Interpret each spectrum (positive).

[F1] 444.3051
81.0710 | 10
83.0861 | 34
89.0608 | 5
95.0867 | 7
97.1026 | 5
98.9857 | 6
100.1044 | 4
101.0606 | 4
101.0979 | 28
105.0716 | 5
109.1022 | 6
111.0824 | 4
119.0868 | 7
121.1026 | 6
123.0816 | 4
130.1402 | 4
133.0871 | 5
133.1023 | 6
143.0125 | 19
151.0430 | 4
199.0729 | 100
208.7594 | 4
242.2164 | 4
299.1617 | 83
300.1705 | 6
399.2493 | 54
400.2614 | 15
C20H47NO7P+; most likely C20H43O7P as [M+NH4]+. No structure assigned. (p = 0.83). Retention time: 5.3 min.
Peaks: 81.0710 = C6H9+ | 83.0861 = C6H11+ | 89.0608 = C4H9O2+ | 95.0867 = C7H11+ | 109.1022 = C8H13+ | 119.0868 = C9H11+ | 123.0816 = C8H11O+ | 133.0871 = C6H13O3+ | 133.1023 = C10H13+ | 199.0729 = C6H16O5P+ | 299.1617 = C12H28O6P+ (C8H19NO lost)
Candidates for C20H43O7P [M+NH4]+, with the chance of each: CCCCCCOCCOP(=O)(OCCOCCCC)OCCOCCCC (in silico) 0.10 | something else 0.90

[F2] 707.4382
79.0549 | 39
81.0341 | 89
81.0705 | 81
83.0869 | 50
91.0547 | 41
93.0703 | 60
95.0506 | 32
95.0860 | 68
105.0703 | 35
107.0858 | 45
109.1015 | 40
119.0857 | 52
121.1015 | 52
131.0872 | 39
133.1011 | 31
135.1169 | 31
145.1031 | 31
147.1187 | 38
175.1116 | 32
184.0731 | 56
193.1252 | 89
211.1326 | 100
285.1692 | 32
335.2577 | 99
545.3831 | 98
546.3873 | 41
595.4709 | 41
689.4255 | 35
Low-mass fragments fit 135.1169 C10H15+, 133.1011 C10H13+, 119.0857 C9H11+, 109.1015 C8H13+, 107.0858 C8H11+, 105.0703 C8H9+, 95.0860 C7H11+, 93.0703 C7H9+, 91.0547 C7H7+, 81.0705 C6H9+, 81.0341 C5H5O+, 79.0549 C6H7+. Possible markers: 91.0547 (benzyl or tropylium). Retention time: 5.4 min.

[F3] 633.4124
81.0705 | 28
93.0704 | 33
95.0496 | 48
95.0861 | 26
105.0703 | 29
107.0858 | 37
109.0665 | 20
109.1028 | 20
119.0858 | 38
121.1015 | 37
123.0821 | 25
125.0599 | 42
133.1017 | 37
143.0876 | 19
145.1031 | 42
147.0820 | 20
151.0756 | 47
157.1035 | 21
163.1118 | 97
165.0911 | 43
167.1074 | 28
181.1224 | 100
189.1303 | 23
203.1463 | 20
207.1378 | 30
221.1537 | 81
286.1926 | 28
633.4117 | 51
Low-mass fragments fit 133.1017 C10H13+, 119.0858 C9H11+, 107.0858 C8H11+, 105.0703 C8H9+, 95.0861 C7H11+, 95.0496 C6H7O+, 93.0704 C7H9+, 81.0705 C6H9+. Retention time: 5.3 min.

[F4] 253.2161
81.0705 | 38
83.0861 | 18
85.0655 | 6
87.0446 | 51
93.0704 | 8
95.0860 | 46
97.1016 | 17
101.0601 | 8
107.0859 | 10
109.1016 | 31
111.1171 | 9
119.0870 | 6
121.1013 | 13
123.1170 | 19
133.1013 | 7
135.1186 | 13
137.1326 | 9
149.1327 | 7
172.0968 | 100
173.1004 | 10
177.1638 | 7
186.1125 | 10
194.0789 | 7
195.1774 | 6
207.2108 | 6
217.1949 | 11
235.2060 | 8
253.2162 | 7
Ion formula C16H29O2+; adduct and structure open. (p = 1.00). Retention time: 5.3 min.
Peaks: 81.0705 = C6H9+ (C10H20O2 lost) | 83.0861 = C6H11+ (C10H18O2 lost) | 85.0655 = C5H9O+ (C11H20O lost) | 87.0446 = C4H7O2+ (C12H22 lost) | 93.0704 = C7H9+ (C9H20O2 lost) | 95.0860 = C7H11+ (C9H18O2 lost) | 97.1016 = C7H13+ (C9H16O2 lost) | 101.0601 = C5H9O2+ (C11H20 lost) | 107.0859 = C8H11+ (C8H18O2 lost) | 109.1016 = C8H13+ (C8H16O2 lost) | 111.1171 = C8H15+ (C8H14O2 lost) | 123.1170 = C9H15+ (C7H14O2 lost) | 133.1013 = C10H13+ (C6H16O2 lost) | 137.1326 = C10H17+ (C6H12O2 lost) | 149.1327 = C11H17+ (C5H12O2 lost) | 177.1638 = C13H21+ (C3H8O2 lost) | 207.2108 = C15H27+ (CH2O2 lost) | 217.1949 = C16H25+ (2 H2O lost) | 235.2060 = C16H27O+ (H2O lost) | 253.2162 = C16H29O2+ precursor

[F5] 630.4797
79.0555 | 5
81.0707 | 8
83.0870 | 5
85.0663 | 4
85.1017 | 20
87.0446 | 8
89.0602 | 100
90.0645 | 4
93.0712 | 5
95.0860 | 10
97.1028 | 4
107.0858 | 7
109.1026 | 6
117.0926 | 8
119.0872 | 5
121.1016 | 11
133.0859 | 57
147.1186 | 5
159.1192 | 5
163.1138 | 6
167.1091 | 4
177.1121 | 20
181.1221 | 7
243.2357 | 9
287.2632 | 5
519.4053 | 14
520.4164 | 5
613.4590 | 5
Best ion formula, uncertain: C31H68NO11+. (p = 0.78). Retention time: 5.4 min.
Peaks: 81.0707 = C6H9+ | 85.1017 = C6H13+ | 87.0446 = C4H7O2+ | 89.0602 = C4H9O2+ | 95.0860 = C7H11+ | 107.0858 = C8H11+ | 133.0859 = C6H13O3+ | 177.1121 = C8H17O4+ | 181.1221 = C11H17O2+
Candidates for C31H64O11 [M+NH4]+, with the chance of each: CCCCCCCCCCCOCCOCCOCCOCCOCCOCCOCCOCCOCCOCCO 0.30 | CCCCCCCCCCOCC(C)OCCOCCOCCOCCOCCOCCOCCOCCOCCO (in silico) 0.04 | something else 0.66

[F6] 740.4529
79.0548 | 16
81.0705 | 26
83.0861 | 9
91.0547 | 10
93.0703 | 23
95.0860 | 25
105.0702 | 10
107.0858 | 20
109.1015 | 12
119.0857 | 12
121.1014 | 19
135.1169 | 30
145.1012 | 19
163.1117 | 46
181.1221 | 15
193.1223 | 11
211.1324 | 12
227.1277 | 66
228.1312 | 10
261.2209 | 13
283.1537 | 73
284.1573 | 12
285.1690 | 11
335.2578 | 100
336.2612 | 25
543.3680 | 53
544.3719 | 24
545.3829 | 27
Best ion formula, uncertain: C39H66NO12+. (p = 0.64). Retention time: 5.5 min.
Peaks: 79.0548 = C6H7+ | 81.0705 = C6H9+ | 83.0861 = C6H11+ | 91.0547 = C7H7+ | 93.0703 = C7H9+ | 95.0860 = C7H11+ | 105.0702 = C8H9+ | 107.0858 = C8H11+ | 109.1015 = C8H13+ | 119.0857 = C9H11+ | 135.1169 = C10H15+ | 145.1012 = C11H13+ | 163.1117 = C11H15O+ | 181.1221 = C11H17O2+ | 193.1223 = C12H17O2+ | 211.1324 = C12H19O3+ | 227.1277 = C12H19O4+ | 261.2209 = C18H29O+ | 283.1537 = C15H23O5+ | 285.1690 = C15H25O5+ | 335.2578 = C21H35O3+ | 543.3680 = C33H51O6+ (C6H15NO6 lost) | 545.3829 = C33H53O6+ (C6H13NO6 lost)

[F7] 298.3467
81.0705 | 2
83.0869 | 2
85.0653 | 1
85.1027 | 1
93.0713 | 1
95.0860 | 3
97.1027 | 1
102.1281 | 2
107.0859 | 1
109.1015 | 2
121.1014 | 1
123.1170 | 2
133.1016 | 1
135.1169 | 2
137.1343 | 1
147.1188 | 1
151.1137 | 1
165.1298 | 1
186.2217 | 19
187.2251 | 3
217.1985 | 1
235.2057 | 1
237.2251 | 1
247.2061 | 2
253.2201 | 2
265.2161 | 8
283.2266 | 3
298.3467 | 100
Best ion formula, uncertain: C20H44N+. Retention time: 5.3 min.

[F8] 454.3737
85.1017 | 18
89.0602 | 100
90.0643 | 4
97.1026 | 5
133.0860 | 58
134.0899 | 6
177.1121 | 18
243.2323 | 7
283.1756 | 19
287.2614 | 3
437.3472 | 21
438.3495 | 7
[M+NH4]+ of C23H48O7; a weak lead is CCCCCCCCCCCOCCOCCOCCOCCOCCOCCO or something close to it. (p = 0.66). Retention time: 5.4 min.
Peaks: 85.1017 = C6H13+ | 89.0602 = C4H9O2+ | 133.0860 = C6H13O3+ | 177.1121 = C8H17O4+ | 243.2323 = C15H31O2+ | 283.1756 = C12H27O7+ (C11H25N lost) | 437.3472 = C23H49O7+ (NH3 lost)
Candidates for C23H48O7 [M+NH4]+, with the chance of each: CCCCCCCCCCCOCCOCCOCCOCCOCCOCCO 0.66 | something else 0.34

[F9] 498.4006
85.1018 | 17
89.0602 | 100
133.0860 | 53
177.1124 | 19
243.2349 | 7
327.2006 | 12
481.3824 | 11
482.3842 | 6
[M+NH4]+ of C25H52O8; a weak lead is CCCCCCCCCCCOCCOCCOCCOCCOCCOCCOCCO or something close to it. Likely class: Organooxygen compounds. (p = 0.55). Retention time: 5.4 min.
Peaks: 85.1018 = C6H13+ | 89.0602 = C4H9O2+ | 133.0860 = C6H13O3+ | 177.1124 = C8H17O4+ | 327.2006 = C14H31O8+ (C11H25N lost)
Candidates for C25H52O8 [M+NH4]+, with the chance of each: CCCCCCCCCCCOCCOCCOCCOCCOCCOCCOCCO 0.55 | something else 0.45

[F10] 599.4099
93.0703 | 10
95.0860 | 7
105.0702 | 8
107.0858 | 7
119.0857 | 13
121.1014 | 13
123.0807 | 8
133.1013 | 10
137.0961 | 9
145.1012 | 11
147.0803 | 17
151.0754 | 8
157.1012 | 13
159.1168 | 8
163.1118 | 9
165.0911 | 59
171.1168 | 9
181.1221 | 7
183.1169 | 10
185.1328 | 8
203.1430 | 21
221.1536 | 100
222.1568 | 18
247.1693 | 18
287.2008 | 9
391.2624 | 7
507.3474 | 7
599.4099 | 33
Best ion formula, uncertain: C40H55O4+. (p = 0.81). Retention time: 5.3 min.
Peaks: 93.0703 = C7H9+ | 95.0860 = C7H11+ | 105.0702 = C8H9+ | 107.0858 = C8H11+ | 119.0857 = C9H11+ | 123.0807 = C8H11O+ | 133.1013 = C10H13+ | 137.0961 = C9H13O+ | 145.1012 = C11H13+ | 147.0803 = C10H11O+ | 151.0754 = C9H11O2+ | 157.1012 = C12H13+ | 159.1168 = C12H15+ | 163.1118 = C11H15O+ | 165.0911 = C10H13O2+ | 171.1168 = C13H15+ | 181.1221 = C11H17O2+ | 183.1169 = C14H15+ | 185.1328 = C14H17+ | 203.1430 = C14H19O+ | 221.1536 = C14H21O2+ | 247.1693 = C16H23O2+ | 287.2008 = C19H27O2+ | 391.2624 = C27H35O2+ | 507.3474 = C33H47O4+ (C7H8 lost) | 599.4099 = C40H55O4+ precursor

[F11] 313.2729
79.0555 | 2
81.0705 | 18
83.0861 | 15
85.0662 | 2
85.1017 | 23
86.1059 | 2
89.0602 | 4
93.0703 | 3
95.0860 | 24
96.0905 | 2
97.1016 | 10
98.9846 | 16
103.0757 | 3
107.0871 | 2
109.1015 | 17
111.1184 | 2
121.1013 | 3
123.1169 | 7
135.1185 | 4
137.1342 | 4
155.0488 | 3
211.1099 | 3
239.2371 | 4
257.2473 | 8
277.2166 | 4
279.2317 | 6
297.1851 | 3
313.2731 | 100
Tentatively the lipid MG 16:0 (C19H38O4, [M+H-H2O]+). (p = 0.53). Retention time: 5.2 min.
Peaks: 81.0705 = C6H9+ | 83.0861 = C6H11+ | 85.1017 = C6H13+ | 93.0703 = C7H9+ | 95.0860 = C7H11+ | 97.1016 = C7H13+ | 103.0757 = C5H11O2+ | 109.1015 = C8H13+ | 123.1169 = C9H15+ (C10H22O3 lost) | 239.2371 = C16H31O+ (C3H6O2 lost) | 257.2473 = C16H33O2+ (C3H4O lost) | 279.2317 = C18H31O2+ (CH6O lost) | 313.2731 = C19H37O3+ precursor

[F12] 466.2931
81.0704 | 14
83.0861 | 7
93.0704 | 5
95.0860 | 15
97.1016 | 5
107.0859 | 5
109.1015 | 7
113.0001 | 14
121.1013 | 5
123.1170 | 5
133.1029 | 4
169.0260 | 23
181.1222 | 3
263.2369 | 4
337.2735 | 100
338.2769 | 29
[M+NH4]+ of C22H41O7P; a weak lead is CCCCCC=CCC=CCCCCCCCC(=O)OCC(O)COP(=O)(O)OC or something close to it. Likely class: Glycerophospholipids. (p = 0.51). Retention time: 5.4 min.
Peaks: 81.0704 = C6H9+ | 83.0861 = C6H11+ | 93.0704 = C7H9+ | 95.0860 = C7H11+ | 97.1016 = C7H13+ | 107.0859 = C8H11+ | 109.1015 = C8H13+ | 113.0001 = CH6O4P+ | 123.1170 = C9H15+ | 169.0260 = C4H10O5P+ | 337.2735 = C21H37O3+ (CH8NO4P lost)
Candidates for C22H41O7P [M+NH4]+, with the chance of each: CCCCCC=CCC=CCCCCCCCC(=O)OCC(O)COP(=O)(O)OC 0.51 | CCCCCC=CCC=CCCCCCCCC(=O)OC(CO)COP(=O)(O)OC (in silico) 0.04 | something else 0.45

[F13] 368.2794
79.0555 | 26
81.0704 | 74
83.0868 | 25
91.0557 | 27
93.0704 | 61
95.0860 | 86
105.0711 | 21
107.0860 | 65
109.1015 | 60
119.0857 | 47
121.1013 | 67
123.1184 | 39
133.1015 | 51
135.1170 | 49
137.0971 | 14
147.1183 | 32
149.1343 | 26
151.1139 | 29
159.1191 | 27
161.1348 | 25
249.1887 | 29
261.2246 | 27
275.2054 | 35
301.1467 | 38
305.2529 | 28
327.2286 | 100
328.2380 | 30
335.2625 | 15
C21H38NO4+; most likely C21H34O4 as [M+NH4]+. No structure assigned. (p = 0.96). Retention time: 5.4 min.
Peaks: 81.0704 = C6H9+ | 93.0704 = C7H9+ | 95.0860 = C7H11+ | 105.0711 = C8H9+ | 107.0860 = C8H11+ | 109.1015 = C8H13+ | 119.0857 = C9H11+ | 133.1015 = C10H13+ | 135.1170 = C10H15+ | 137.0971 = C9H13O+

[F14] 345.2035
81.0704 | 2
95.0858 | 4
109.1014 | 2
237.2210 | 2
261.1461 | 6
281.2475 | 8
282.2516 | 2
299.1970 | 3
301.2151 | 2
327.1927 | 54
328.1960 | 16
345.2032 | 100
C19H30NaO4+; most likely C19H30O4 as [M+Na]+. No structure assigned. (p = 0.77). Retention time: 5.5 min.
Peaks: 95.0858 = C7H11+ | 261.1461 = C14H22NaO3+ (C5H8O lost) | 327.1927 = C19H28NaO3+ (H2O lost) | 345.2032 = C19H30NaO4+ precursor

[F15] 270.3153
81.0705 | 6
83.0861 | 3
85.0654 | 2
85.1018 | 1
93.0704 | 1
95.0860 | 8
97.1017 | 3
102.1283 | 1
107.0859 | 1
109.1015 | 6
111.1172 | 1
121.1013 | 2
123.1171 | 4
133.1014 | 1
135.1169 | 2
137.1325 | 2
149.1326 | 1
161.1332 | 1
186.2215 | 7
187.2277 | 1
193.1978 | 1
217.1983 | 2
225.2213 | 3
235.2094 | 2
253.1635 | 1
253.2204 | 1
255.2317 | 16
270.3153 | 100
Ion formula C18H40N+; adduct and structure open. A better scan would help confirm this. Retention time: 5.4 min.

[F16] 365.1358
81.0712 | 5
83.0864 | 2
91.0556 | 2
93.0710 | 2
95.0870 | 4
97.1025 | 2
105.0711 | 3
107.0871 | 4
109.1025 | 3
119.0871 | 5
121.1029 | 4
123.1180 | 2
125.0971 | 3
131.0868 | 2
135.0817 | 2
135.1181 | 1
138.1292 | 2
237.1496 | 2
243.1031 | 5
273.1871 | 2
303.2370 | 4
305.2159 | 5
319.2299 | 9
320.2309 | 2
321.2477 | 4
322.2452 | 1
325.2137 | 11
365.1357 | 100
C20H22NaO5+; most likely C20H22O5 as [M+Na]+. No structure assigned. Retention time: 5.4 min.

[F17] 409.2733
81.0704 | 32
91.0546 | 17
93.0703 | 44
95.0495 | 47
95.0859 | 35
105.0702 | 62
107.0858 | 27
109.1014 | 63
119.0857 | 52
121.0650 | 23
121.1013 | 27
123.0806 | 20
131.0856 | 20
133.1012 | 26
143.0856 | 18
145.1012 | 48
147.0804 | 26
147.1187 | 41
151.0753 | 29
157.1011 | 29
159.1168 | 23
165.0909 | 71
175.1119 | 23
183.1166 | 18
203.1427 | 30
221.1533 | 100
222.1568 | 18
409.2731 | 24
C27H37O3+; most likely C27H36O3 as [M+H]+. No structure assigned. (p = 0.82). Retention time: 5.5 min.
Peaks: 81.0704 = C6H9+ | 91.0546 = C7H7+ | 93.0703 = C7H9+ | 95.0495 = C6H7O+ | 95.0859 = C7H11+ | 105.0702 = C8H9+ | 107.0858 = C8H11+ | 109.1014 = C8H13+ | 119.0857 = C9H11+ | 121.0650 = C8H9O+ | 123.0806 = C8H11O+ | 131.0856 = C10H11+ | 133.1012 = C10H13+ | 143.0856 = C11H11+ | 145.1012 = C11H13+ | 147.0804 = C10H11O+ | 151.0753 = C9H11O2+ | 157.1011 = C12H13+ | 159.1168 = C12H15+ | 165.0909 = C10H13O2+ | 175.1119 = C12H15O+ | 183.1166 = C14H15+ | 203.1427 = C14H19O+ | 221.1533 = C14H21O2+ (C13H16O lost) | 409.2731 = C27H37O3+ precursor
Candidates for C27H36O3 [M+H]+, with the chance of each: Apo-10'-violaxanthal, CC(C=CC=O)=CC=CC=C(C)C=CC=C(C)C=CC12OC1(C)CC(O)CC2(C)C 0.23 | CC(C=CC=O)=CC=CC=C(C)C=CC=C(C)C1C=C2C(C)(C)CC(O)CC2(C)O1 (in silico) 0.05 | CC(=O)CCCC(C)(C)C(=O)C=CC(C)=CC=CC(C)=CC=CC=C(C)C=CC=O 0.03 | something else 0.69

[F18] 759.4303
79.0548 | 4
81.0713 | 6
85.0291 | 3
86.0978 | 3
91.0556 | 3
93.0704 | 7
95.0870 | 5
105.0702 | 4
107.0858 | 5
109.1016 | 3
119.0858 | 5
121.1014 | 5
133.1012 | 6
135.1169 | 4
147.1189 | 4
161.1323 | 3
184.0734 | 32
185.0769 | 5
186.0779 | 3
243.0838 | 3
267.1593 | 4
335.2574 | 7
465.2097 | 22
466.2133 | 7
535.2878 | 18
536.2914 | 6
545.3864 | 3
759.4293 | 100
Low-mass fragments fit 161.1323 C12H17+, 135.1169 C10H15+, 133.1012 C10H13+, 119.0858 C9H11+, 109.1016 C8H13+, 107.0858 C8H11+, 105.0702 C8H9+, 93.0704 C7H9+, 85.0291 C4H5O2+, 79.0548 C6H7+. Retention time: 5.3 min.

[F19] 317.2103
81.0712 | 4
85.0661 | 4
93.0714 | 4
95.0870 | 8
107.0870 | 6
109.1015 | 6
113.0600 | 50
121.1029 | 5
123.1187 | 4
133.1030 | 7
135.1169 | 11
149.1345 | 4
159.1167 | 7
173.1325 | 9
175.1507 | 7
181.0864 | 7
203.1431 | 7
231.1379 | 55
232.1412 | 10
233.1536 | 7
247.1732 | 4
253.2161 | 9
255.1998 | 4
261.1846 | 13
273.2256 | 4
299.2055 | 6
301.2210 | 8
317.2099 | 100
Best ion formula, uncertain: C18H30NaO3+. A better scan would help confirm this. (p = 0.57). Retention time: 5.3 min.
Peaks: 109.1015 = C8H13+ | 113.0600 = C6H9O2+ | 135.1169 = C10H15+ (C8H15NaO3 lost) | 159.1167 = C12H15+ (C6H15NaO3 lost) | 173.1325 = C13H17+ (C5H13NaO3 lost) | 181.0864 = C10H13O3+ (C8H17Na lost) | 203.1431 = C14H19O+ (C4H11NaO2 lost) | 233.1536 = C15H21O2+ (C3H9NaO lost) | 253.2161 = C16H29O2+ (C2HNaO lost) | 317.2099 = C18H30NaO3+ precursor

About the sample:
Species: Zea mays
Mass spectrometer: Q-Exactive
This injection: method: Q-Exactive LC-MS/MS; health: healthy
Project: 3D-Maize I
